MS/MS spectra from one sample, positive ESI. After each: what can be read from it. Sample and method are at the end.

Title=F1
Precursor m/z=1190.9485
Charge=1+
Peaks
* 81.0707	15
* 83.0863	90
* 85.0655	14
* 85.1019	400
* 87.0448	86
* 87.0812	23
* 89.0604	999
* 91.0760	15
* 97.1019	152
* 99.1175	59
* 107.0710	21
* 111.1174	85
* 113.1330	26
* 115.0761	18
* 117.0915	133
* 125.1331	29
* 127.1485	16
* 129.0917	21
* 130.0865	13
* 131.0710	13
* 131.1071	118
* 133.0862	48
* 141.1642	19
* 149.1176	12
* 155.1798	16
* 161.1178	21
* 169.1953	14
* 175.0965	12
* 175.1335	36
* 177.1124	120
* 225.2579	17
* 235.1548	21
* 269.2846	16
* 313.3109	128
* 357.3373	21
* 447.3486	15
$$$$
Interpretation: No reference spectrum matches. No confident formula. Low-mass fragments fit 131.1071 C7H15O2+, 117.0915 C6H13O2+, 111.1174 C8H15+, 99.1175 C7H15+, 97.1019 C7H13+, 89.0604 C4H9O2+, 87.0448 C4H7O2+, 85.1019 C6H13+, 83.0863 C6H11+. Possible markers: 89.0604 (polyethylene glycol unit). RT = 646 s

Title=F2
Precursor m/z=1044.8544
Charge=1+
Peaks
* 83.0863	71 = C6H11+
* 85.0657	10
* 85.1019	283 = C6H13+
* 87.0447	110 = C4H7O2+
* 87.0811	20
* 89.0604	999
* 91.0761	16
* 97.1018	90 = C7H13+
* 99.1174	37
* 101.0966	11
* 107.0709	23
* 111.1173	53 = C8H15+
* 113.1330	16
* 115.0761	11
* 117.0915	69 = C6H13O2+
* 125.1329	18
* 127.1486	13
* 129.0914	23
* 130.0865	18
* 131.1070	216 = C7H15O2+
* 141.1638	11
* 147.1018	44 = C7H15O3+
* 149.1176	10
* 155.1795	11
* 169.1952	10
* 175.1330	27
* 177.1125	18
* 225.2578	12
* 313.3105	126 = C20H41O2+
* 341.3417	21
* 371.3523	109 = C23H47O3+
* 447.3471	11
$$$$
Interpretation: Ion formula probably C56H118NO15+. Confidence 0.59. RT = 647 s

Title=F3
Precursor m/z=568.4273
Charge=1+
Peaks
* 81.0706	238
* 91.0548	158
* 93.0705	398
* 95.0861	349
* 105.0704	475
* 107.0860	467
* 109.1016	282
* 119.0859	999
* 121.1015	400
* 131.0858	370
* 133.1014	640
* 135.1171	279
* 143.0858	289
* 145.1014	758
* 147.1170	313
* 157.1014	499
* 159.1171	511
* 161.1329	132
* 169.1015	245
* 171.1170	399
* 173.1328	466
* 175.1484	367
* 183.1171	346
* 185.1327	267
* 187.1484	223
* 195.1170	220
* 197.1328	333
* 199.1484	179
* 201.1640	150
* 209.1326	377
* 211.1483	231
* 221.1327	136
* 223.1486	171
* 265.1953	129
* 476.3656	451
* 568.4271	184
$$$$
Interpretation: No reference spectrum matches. Ranked ion formulas (unconfirmed): C38H54N3O+, score 0.15. Low-mass fragments fit 173.1328 C13H17+, 171.1170 C13H15+, 169.1015 C13H13+, 161.1329 C12H17+, 159.1171 C12H15+, 157.1014 C12H13+, 147.1170 C11H15+, 145.1014 C11H13+, 143.0858 C11H11+, 135.1171 C10H15+, 133.1014 C10H13+, 131.0858 C10H11+, 121.1015 C9H13+, 119.0859 C9H11+, 109.1016 C8H13+, 107.0860 C8H11+, 105.0704 C8H9+, 95.0861 C7H11+, 93.0705 C7H9+, 91.0548 C7H7+, 81.0706 C6H9+. Possible markers: 91.0548 (benzyl or tropylium). RT = 648 s

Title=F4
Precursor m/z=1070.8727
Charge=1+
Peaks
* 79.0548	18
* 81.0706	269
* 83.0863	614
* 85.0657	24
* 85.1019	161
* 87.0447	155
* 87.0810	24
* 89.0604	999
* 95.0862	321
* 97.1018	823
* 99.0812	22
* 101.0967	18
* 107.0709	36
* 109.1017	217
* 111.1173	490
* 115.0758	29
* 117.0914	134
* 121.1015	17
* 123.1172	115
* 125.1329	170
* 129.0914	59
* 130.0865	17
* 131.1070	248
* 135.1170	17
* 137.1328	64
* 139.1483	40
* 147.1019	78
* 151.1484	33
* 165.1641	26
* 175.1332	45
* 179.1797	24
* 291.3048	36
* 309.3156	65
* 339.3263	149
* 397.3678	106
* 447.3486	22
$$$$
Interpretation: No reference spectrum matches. No confident formula. Low-mass fragments fit 137.1328 C10H17+, 129.0914 C7H13O2+, 125.1329 C9H17+, 123.1172 C9H15+, 117.0914 C6H13O2+, 111.1173 C8H15+, 109.1017 C8H13+, 97.1018 C7H13+, 95.0862 C7H11+, 89.0604 C4H9O2+, 87.0447 C4H7O2+, 85.1019 C6H13+, 83.0863 C6H11+, 81.0706 C6H9+. Possible markers: 89.0604 (polyethylene glycol unit). RT = 650 s

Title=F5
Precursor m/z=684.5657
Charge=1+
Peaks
* 81.0706	71 = C6H9+
* 83.0863	166 = C6H11+
* 85.1019	449 = C6H13+
* 87.0448	131 = C4H7O2+
* 87.0811	25
* 89.0604	999
* 93.0704	24
* 95.0862	58 = C7H11+
* 97.1018	226 = C7H13+
* 99.1175	59 = C7H15+
* 107.0861	29
* 109.1018	41 = C8H13+
* 111.1174	144 = C8H15+
* 113.1331	37
* 117.0915	273 = C6H13O2+
* 121.1020	27
* 125.1330	51 = C9H17+
* 129.0916	31
* 131.0709	32
* 131.1070	36
* 133.0863	248
* 135.1020	22
* 135.1170	31
* 149.1329	26
* 155.1799	24
* 161.1176	54 = C8H17O3+
* 173.1181	41 = C9H17O3+
* 175.1336	30
* 177.1126	150
* 221.1382	42
* 225.2586	24
* 269.2841	52 = C18H37O+
* 277.2162	31
* 313.3103	111 = C20H41O2+
* 357.3368	84 = C22H45O3+
* 447.3480	22
$$$$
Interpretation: Tentatively CCCCCCCCCCCCCCCCCCOCCOCCOCCOCCOCCOCCOCCOCCOCCO or a related isomer (C36H74O10, [M+NH4]+). Likely class: Organooxygen compounds. Confidence 0.52. RT = 653 s

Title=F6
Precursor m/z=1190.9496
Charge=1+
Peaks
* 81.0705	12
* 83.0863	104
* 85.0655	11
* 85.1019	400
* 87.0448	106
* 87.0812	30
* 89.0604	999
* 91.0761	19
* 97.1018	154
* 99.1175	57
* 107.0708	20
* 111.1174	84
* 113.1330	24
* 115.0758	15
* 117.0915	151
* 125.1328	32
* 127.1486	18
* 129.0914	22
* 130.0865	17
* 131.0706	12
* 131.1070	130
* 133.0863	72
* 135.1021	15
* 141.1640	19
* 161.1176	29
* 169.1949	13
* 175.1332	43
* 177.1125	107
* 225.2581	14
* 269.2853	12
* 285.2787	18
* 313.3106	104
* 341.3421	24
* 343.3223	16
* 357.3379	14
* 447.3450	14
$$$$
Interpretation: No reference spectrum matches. No confident formula. Low-mass fragments fit 133.0863 C6H13O3+, 131.1070 C7H15O2+, 117.0915 C6H13O2+, 111.1174 C8H15+, 99.1175 C7H15+, 97.1018 C7H13+, 89.0604 C4H9O2+, 87.0448 C4H7O2+, 85.1019 C6H13+, 83.0863 C6H11+. Possible markers: 89.0604 (polyethylene glycol unit). RT = 654 s

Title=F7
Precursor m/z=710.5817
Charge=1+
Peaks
* 81.0706	383 = C6H9+
* 83.0863	713 = C6H11+
* 85.0655	33
* 85.1019	137 = C6H13+
* 87.0447	225 = C4H7O2+
* 87.0811	38
* 87.0923	47
* 89.0604	999
* 95.0862	418 = C7H11+
* 97.1018	821 = C7H13+
* 109.1017	317 = C8H13+
* 111.1173	439 = C8H15+
* 117.0915	318 = C6H13O2+
* 121.1017	53 = C9H13+
* 123.1172	170 = C9H15+
* 125.1329	157 = C9H17+
* 129.0915	47 = C7H13O2+
* 131.0708	34
* 131.1069	88 = C7H15O2+
* 133.0863	371
* 135.1171	43 = C10H15+
* 137.1327	66 = C10H17+
* 149.1327	42 = C11H17+
* 151.1488	39
* 161.1176	90 = C8H17O3+
* 165.1642	36
* 175.1330	33
* 177.1124	195
* 219.2105	45 = C16H27+
* 221.1388	59
* 237.2226	56 = C16H29O+
* 269.2482	48 = C17H33O2+
* 277.2897	35
* 297.2791	33
* 339.3275	105 = C22H43O2+
* 383.3539	67 = C24H47O3+
$$$$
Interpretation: Ion C38H80NO10+, likely [M+NH4]+ of C38H76O10; structure open. Confidence 0.77. RT = 655 s.
Structure candidates for C38H76O10 [M+NH4]+, most likely first: CCCCCCCCC=CCCCCCCCCOCCOCCOCCOCCOCCOCCOCCOCCOCCOCC (0.23); something else (0.77)

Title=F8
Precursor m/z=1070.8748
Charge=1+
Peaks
* 79.0549	22
* 81.0706	309 = C6H9+
* 83.0862	692 = C6H11+
* 85.0655	35
* 85.1019	162 = C6H13+
* 87.0447	165 = C4H7O2+
* 87.0810	37
* 89.0604	999
* 95.0862	306 = C7H11+
* 97.1018	882 = C7H13+
* 99.0810	22
* 101.0603	19
* 101.0968	22
* 107.0710	40
* 109.1017	213 = C8H13+
* 111.1173	477 = C8H15+
* 115.0759	26
* 117.0915	137 = C6H13O2+
* 121.1016	22
* 123.1173	133 = C9H15+
* 125.1328	185 = C9H17+
* 129.0912	68 = C7H13O2+
* 131.1070	244 = C7H15O2+
* 137.1329	61 = C10H17+
* 139.1487	45 = C10H19+
* 147.1018	86 = C7H15O3+
* 151.1487	41 = C11H19+
* 165.1646	26
* 175.1334	34
* 179.1800	24
* 233.1758	21
* 291.3037	31
* 309.3156	77 = C21H41O+
* 339.3262	138 = C22H43O2+
* 397.3676	116 = C25H49O3+
* 447.3465	21
$$$$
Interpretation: Ion C62H120NO12+, likely [2M+NH4]+ of C31H58O6; structure open. This ion alone may not settle the call. Confidence 0.72. RT = 655 s

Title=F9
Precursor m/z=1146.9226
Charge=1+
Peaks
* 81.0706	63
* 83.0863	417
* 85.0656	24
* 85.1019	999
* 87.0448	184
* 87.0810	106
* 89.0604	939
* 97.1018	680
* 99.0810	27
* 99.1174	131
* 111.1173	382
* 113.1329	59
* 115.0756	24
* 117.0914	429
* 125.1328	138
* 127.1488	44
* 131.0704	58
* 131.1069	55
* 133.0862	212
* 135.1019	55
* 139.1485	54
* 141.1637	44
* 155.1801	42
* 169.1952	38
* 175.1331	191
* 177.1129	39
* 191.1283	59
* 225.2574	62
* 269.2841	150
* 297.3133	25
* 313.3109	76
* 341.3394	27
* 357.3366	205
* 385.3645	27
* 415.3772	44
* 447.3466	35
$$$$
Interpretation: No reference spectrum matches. No confident formula. Low-mass fragments fit 139.1485 C10H19+, 135.1019 C6H15O3+, 133.0862 C6H13O3+, 125.1328 C9H17+, 117.0914 C6H13O2+, 113.1329 C8H17+, 111.1173 C8H15+, 99.1174 C7H15+, 97.1018 C7H13+, 89.0604 C4H9O2+, 87.0810 C5H11O+, 87.0448 C4H7O2+, 85.1019 C6H13+, 83.0863 C6H11+, 81.0706 C6H9+. Possible markers: 133.0862 (polyethylene glycol unit), 89.0604 (polyethylene glycol unit). RT = 657 s

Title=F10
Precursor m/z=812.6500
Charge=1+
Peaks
* 81.0706	361 = C6H9+
* 83.0862	645 = C6H11+
* 85.0655	41 = C5H9O+
* 85.1019	144 = C6H13+
* 87.0448	209 = C4H7O2+
* 87.0812	37
* 89.0604	999
* 95.0862	436 = C7H11+
* 97.1018	798 = C7H13+
* 99.0811	23
* 109.1017	274 = C8H13+
* 111.1173	438 = C8H15+
* 117.0915	376 = C6H13O2+
* 121.1018	27
* 123.1172	152 = C9H15+
* 125.1329	139 = C9H17+
* 129.0913	52 = C7H13O2+
* 131.0707	38
* 131.1070	62 = C7H15O2+
* 133.0862	383
* 135.1171	30
* 137.1329	65 = C10H17+
* 139.1485	30
* 151.1482	44 = C11H19+
* 161.1176	64 = C8H17O3+
* 165.1641	25
* 173.1181	31
* 175.1330	31
* 177.0549	31
* 177.1124	187
* 221.1382	40
* 277.2890	35
* 295.2998	28
* 339.3260	107 = C22H43O2+
* 363.1717	33
* 383.3525	43 = C24H47O3+
$$$$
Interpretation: Ion formula probably C43H90NO12+. Confidence 0.54. RT = 658 s

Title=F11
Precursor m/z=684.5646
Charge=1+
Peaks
* 81.0707	72 = C6H9+
* 83.0862	98 = C6H11+
* 85.1019	199 = C6H13+
* 87.0448	72 = C4H7O2+
* 89.0604	999
* 93.0705	26
* 95.0862	63 = C7H11+
* 97.1017	108 = C7H13+
* 99.0809	18
* 99.1174	24
* 105.0706	20
* 107.0861	26
* 109.1018	42 = C8H13+
* 111.1173	56 = C8H15+
* 117.0914	95 = C6H13O2+
* 119.0861	23
* 121.1018	24
* 123.1172	17
* 125.0965	18
* 125.1331	17
* 131.0706	20
* 133.0862	565
* 135.1170	23
* 147.1176	19
* 161.1178	16
* 161.1328	21
* 173.1177	18
* 177.1124	172
* 221.1375	42
* 277.2166	23
* 297.3157	17
* 307.2272	34
* 341.3441	36
* 385.3668	29
* 415.2538	46 = C18H39O10+
* 667.5374	54 = C36H75O10+ (loss of NH3)
$$$$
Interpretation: Likely CCCCCCCCCCCCCCCCCCOCCOCCOCCOCCOCCOCCOCCOCCOCCO or a close isomer (C36H74O10, [M+NH4]+). Likely class: Organooxygen compounds. Confidence 0.71. RT = 659 s.
Structure candidates for C36H74O10 [M+NH4]+, most likely first: CCCCCCCCCCCCCCCCCCOCCOCCOCCOCCOCCOCCOCCOCCOCCO (0.71); something else (0.29)

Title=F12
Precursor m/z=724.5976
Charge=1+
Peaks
* 81.0706	375 = C6H9+
* 83.0862	730 = C6H11+
* 85.0655	43 = C5H9O+
* 85.1019	163 = C6H13+
* 87.0447	171 = C4H7O2+
* 87.0811	41 = C5H11O+
* 89.0603	999
* 93.0706	23
* 95.0861	433 = C7H11+
* 97.1018	959 = C7H13+
* 107.0708	24
* 109.1017	303 = C8H13+
* 111.1173	539 = C8H15+
* 117.0914	280 = C6H13O2+
* 121.1016	21
* 123.1172	158 = C9H15+
* 125.1328	171 = C9H17+
* 129.0913	40 = C7H13O2+
* 131.0705	38
* 131.1069	92 = C7H15O2+
* 133.0862	274
* 137.1327	75 = C10H17+
* 139.1484	39
* 151.1483	45 = C11H19+
* 161.1175	69 = C8H17O3+
* 165.1637	23
* 173.1174	23
* 175.1335	38
* 177.1124	199
* 221.1382	35
* 277.2895	29
* 283.1749	33
* 295.2994	34
* 339.3260	185 = C22H43O2+
* 383.3524	46 = C24H47O3+
* 447.3486	21
$$$$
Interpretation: Ion formula probably C39H82NO10+. Confidence 0.56. RT = 660 s.
Structure candidates for C39H78O10 [M+NH4]+, most likely first: CCCCCCCCC=CCCCCCCCCOCCOCCOCCOCCOCCOCCOCCOCCOCCOC(C)C (in silico) (0.07); C=CCOCCOCCOCCOCCOCCOCCOCCOCCOCCOCCCCCCCCCCCCCCCCCC (0.06); something else (0.87)

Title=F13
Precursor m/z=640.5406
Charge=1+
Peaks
* 79.0551	45 = C6H7+
* 81.0706	249 = C6H9+
* 83.0863	144 = C6H11+
* 85.1019	230 = C6H13+
* 87.0448	65 = C4H7O2+
* 89.0604	999
* 93.0706	81 = C7H9+
* 95.0862	257 = C7H11+
* 97.1018	179 = C7H13+
* 99.0810	46 = C6H11O+
* 107.0862	75 = C8H11+
* 109.1017	173 = C8H13+
* 111.1172	80 = C8H15+
* 117.0914	110 = C6H13O2+
* 119.0862	63 = C9H11+
* 121.1016	78 = C9H13+
* 123.1172	86 = C9H15+
* 133.0862	577
* 135.1170	66 = C10H15+
* 137.1329	48 = C10H17+
* 145.1014	50 = C11H13+
* 147.1171	71 = C11H15+
* 149.1329	41 = C11H17+
* 155.1072	53 = C9H15O2+
* 161.1327	54 = C12H17+
* 173.1173	94 = C9H17O3+
* 177.1127	171
* 187.1329	53 = C10H19O3+
* 275.2008	49 = C18H27O2+
* 279.2323	46 = C18H31O2+
* 293.2466	57
* 294.2519	43
* 341.3414	41 = C22H45O2+
* 371.2269	43 = C16H35O9+
* 587.5026	83
* 623.5083	61 = C34H71O9+ (loss of NH3)
$$$$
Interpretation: Tentatively CCCCCCCCCCCCCCCCCCOCCOCCOCCOCCOCCOCCOCCOCCO or a related isomer (C34H70O9, [M+NH4]+). Likely class: Organooxygen compounds. Confidence 0.55. RT = 660 s.
Structure candidates for C34H70O9 [M+NH4]+, most likely first: CCCCCCCCCCCCCCCCCCOCCOCCOCCOCCOCCOCCOCCOCCO (0.55); something else (0.45)

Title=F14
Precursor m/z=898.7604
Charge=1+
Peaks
* 81.0705	45 = C6H9+
* 83.0863	148 = C6H11+
* 85.1019	999 = C6H13+
* 87.0447	19
* 89.0605	42
* 95.0862	42 = C7H11+
* 97.1018	222 = C7H13+
* 99.0810	25
* 99.1175	151 = C7H15+
* 101.0967	54 = C6H13O+
* 109.1016	31
* 111.1174	131 = C8H15+
* 113.1330	70 = C8H17+
* 115.0758	37
* 117.0914	400 = C6H13O2+
* 125.1329	56 = C9H17+
* 127.1485	42 = C9H19+
* 133.0860	18
* 139.1486	19
* 141.1640	53 = C10H21+
* 155.1797	49 = C11H23+
* 157.1230	13
* 159.1381	18
* 167.1801	11
* 169.1954	38
* 175.1333	75 = C9H19O3+
* 183.2114	15
* 225.2579	87 = C16H33+
* 233.1752	26
* 241.2523	20
* 277.2164	12
* 283.3000	162 = C19H39O+
* 297.1309	12
* 341.3419	204 = C22H45O2+
* 399.3853	19
* 447.3477	25
$$$$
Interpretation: Ion C49H104NO12+, likely [M+NH4]+ of C49H100O12; structure open. Confidence 0.81. RT = 662 s.
Structure candidates for C49H100O12 [M+NH4]+, most likely first: CCCCCCCCCCCCCCCCOCC(C)OCC(C)OCC(C)OCC(C)OCC(C)OCC(C)OCC(C)OCC(C)OCC(C)OCC(C)OCC(C)O (in silico) (0.16); something else (0.84)

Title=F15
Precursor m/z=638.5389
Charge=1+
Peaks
* 79.0549	130 = C6H7+
* 81.0706	937 = C6H9+
* 83.0862	161 = C6H11+
* 91.0548	91 = C7H7+
* 93.0704	219 = C7H9+
* 95.0861	999 = C7H11+
* 97.1017	207 = C7H13+
* 99.0809	103 = C6H11O+
* 105.0704	124 = C8H9+
* 107.0860	250 = C8H11+
* 109.1016	533 = C8H13+
* 119.0858	182 = C9H11+
* 121.1015	255 = C9H13+
* 123.1171	358 = C9H15+
* 125.0963	169 = C8H13O+
* 131.0857	151 = C10H11+
* 133.1014	164 = C10H13+
* 135.1170	206 = C10H15+
* 137.1327	221 = C10H17+
* 145.1013	177 = C11H13+
* 147.1170	131 = C11H15+
* 149.1327	164 = C11H17+
* 151.1482	116 = C11H19+
* 159.1171	156 = C12H15+
* 161.1327	152 = C12H17+
* 163.1483	132 = C12H19+
* 173.1327	224 = C13H17+
* 175.1483	99 = C13H19+
* 177.1640	85 = C13H21+
* 187.1481	146 = C14H19+
* 243.2110	230 = C18H27+
* 261.2215	225 = C18H29O+
* 293.2477	707 = C19H33O2+
* 403.3575	227 = C27H47O2+
* 489.3940	231
* 585.4883	182 = C38H65O4+ (loss of 2 H2O + NH3)
$$$$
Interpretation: Ion C38H72NO6+, likely [M+NH4]+ of C38H68O6; structure open. Confidence 0.79. RT = 662 s

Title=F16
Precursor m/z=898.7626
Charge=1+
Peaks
* 81.0706	58 = C6H9+
* 83.0862	143 = C6H11+
* 85.1019	999 = C6H13+
* 87.0446	17
* 89.0605	29
* 95.0862	51 = C7H11+
* 97.0654	10
* 97.1018	214 = C7H13+
* 99.0808	21
* 99.1173	142 = C7H15+
* 101.0966	62 = C6H13O+
* 109.1017	29
* 111.1173	123 = C8H15+
* 113.1329	82 = C8H17+
* 115.0757	39
* 117.0914	399 = C6H13O2+
* 123.1174	16
* 125.1328	62 = C9H17+
* 127.1484	48 = C9H19+
* 133.0862	14
* 139.1482	23
* 141.1640	50 = C10H21+
* 155.1796	56 = C11H23+
* 157.1223	16
* 159.1384	13
* 169.1954	37
* 175.1333	64 = C9H19O3+
* 183.2113	15
* 225.2579	81 = C16H33+
* 233.1750	28
* 241.2525	23
* 283.2997	185 = C19H39O+
* 341.3417	210 = C22H45O2+
* 399.3831	26
* 447.3461	33
$$$$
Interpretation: Ion C49H104NO12+, likely [M+NH4]+ of C49H100O12; structure open. Confidence 0.81. RT = 662 s.
Structure candidates for C49H100O12 [M+NH4]+, most likely first: CCCCCCCCCCCCCCCCOCC(C)OCC(C)OCC(C)OCC(C)OCC(C)OCC(C)OCC(C)OCC(C)OCC(C)OCC(C)OCC(C)O (in silico) (0.16); something else (0.84)

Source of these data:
Sample origin: Mus musculus
MS platform: Q Exactive
Study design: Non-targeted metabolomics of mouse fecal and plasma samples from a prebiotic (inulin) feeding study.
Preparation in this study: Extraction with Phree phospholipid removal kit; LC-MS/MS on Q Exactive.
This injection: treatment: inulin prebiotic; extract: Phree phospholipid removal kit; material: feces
Title: Plasma and Fecal Samples
Tags: metabolomics, plasma
